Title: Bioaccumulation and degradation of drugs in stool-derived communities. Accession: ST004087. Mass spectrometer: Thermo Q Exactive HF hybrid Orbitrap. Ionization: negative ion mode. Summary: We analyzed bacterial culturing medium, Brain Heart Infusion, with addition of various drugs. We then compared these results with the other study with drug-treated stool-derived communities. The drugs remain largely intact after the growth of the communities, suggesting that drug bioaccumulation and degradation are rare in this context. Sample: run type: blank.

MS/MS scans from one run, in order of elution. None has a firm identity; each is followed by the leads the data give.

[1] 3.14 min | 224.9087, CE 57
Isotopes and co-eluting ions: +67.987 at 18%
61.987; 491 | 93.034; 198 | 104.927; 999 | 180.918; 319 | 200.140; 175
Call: Reads as inorganic or metal-containing ion. Estimated probability 0.80.

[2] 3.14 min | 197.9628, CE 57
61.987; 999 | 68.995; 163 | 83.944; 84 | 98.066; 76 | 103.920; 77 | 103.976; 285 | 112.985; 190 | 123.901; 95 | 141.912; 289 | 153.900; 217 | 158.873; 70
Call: Reads as inorganic or metal-containing ion. Estimated probability 0.80. The spectrum may be mixed.

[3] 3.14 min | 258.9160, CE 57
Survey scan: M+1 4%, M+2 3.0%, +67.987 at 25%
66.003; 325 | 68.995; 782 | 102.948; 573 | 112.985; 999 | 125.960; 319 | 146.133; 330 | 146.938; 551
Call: Reads as inorganic or metal-containing ion. Estimated probability 0.80.

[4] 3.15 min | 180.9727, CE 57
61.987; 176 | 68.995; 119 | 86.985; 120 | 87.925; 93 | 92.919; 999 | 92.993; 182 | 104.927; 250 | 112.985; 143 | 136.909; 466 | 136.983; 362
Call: Reads as inorganic or metal-containing ion. Estimated probability 0.80. The spectrum may be mixed.

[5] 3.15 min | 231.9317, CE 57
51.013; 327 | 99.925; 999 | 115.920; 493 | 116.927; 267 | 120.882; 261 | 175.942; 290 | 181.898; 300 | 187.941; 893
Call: Reads as inorganic or metal-containing ion. Estimated probability 0.80.

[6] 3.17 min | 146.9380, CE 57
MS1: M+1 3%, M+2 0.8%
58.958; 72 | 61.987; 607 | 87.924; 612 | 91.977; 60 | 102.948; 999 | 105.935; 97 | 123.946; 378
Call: Reads as inorganic or metal-containing ion. Estimated probability 0.80.

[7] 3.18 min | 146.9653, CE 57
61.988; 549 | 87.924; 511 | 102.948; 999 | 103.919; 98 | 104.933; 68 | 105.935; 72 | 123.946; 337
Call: Reads as inorganic or metal-containing ion. Estimated probability 0.80. The spectrum may be mixed.

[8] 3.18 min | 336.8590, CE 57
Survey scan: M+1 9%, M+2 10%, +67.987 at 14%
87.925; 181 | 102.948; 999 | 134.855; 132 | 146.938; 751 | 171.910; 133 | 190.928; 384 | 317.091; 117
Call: Reads as inorganic or metal-containing ion. Estimated probability 0.80.

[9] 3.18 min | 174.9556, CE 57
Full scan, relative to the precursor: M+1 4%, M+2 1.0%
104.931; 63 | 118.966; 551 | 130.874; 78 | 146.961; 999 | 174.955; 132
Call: Reads as inorganic or metal-containing ion. Estimated probability 0.65.

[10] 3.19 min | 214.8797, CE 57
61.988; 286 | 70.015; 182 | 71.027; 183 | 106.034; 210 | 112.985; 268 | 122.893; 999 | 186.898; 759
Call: Reads as inorganic or metal-containing ion. Estimated probability 0.80.

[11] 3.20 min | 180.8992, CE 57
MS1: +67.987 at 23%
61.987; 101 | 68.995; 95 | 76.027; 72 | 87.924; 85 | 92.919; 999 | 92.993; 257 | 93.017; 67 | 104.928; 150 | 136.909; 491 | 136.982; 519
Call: Reads as inorganic or metal-containing ion. Estimated probability 0.80.

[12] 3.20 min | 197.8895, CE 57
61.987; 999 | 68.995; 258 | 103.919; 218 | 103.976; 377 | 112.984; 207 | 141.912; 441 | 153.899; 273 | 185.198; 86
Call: Reads as inorganic or metal-containing ion. Estimated probability 0.80. The spectrum may be mixed.

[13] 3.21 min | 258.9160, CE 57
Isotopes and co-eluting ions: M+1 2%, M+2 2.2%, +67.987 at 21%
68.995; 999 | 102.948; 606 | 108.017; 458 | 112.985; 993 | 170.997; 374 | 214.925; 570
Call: Reads as inorganic or metal-containing ion. Estimated probability 0.80.

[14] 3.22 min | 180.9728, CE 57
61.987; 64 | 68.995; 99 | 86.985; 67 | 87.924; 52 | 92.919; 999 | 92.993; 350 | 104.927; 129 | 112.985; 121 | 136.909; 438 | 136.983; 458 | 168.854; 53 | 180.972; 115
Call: Reads as inorganic or metal-containing ion. Estimated probability 0.80. The spectrum may be mixed.

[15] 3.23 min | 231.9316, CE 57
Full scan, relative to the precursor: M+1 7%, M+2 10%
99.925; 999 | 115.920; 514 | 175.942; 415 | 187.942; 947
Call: Reads as inorganic or metal-containing ion. Estimated probability 0.65.

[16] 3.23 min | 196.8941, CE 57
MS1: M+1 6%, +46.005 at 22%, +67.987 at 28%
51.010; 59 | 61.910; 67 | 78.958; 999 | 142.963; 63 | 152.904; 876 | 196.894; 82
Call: Reads as inorganic or metal-containing ion. Estimated probability 0.65.

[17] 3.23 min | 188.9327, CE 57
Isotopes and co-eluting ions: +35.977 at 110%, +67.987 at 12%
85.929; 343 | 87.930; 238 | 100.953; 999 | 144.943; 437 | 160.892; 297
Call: Reads as inorganic or metal-containing ion. Estimated probability 0.65.

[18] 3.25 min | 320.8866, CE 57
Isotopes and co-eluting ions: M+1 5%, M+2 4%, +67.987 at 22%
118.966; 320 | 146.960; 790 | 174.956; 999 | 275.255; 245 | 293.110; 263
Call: Reads as inorganic or metal-containing ion. Estimated probability 0.65.

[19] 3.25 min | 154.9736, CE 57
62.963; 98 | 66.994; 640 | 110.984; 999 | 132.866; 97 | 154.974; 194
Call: Reads as inorganic or metal-containing ion. Estimated probability 0.65.

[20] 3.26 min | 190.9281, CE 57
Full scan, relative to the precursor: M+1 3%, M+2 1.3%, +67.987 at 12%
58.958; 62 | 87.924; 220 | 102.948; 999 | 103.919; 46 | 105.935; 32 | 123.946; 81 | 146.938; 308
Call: Reads as inorganic or metal-containing ion. Estimated probability 0.80.

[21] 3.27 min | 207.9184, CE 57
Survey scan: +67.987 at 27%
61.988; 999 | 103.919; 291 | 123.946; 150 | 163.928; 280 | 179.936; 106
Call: Reads as inorganic or metal-containing ion. Estimated probability 0.80.

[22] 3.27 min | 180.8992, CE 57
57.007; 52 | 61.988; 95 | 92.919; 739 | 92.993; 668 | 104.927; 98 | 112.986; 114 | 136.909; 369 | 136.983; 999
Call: Reads as inorganic or metal-containing ion. Estimated probability 0.80. The spectrum may be mixed.
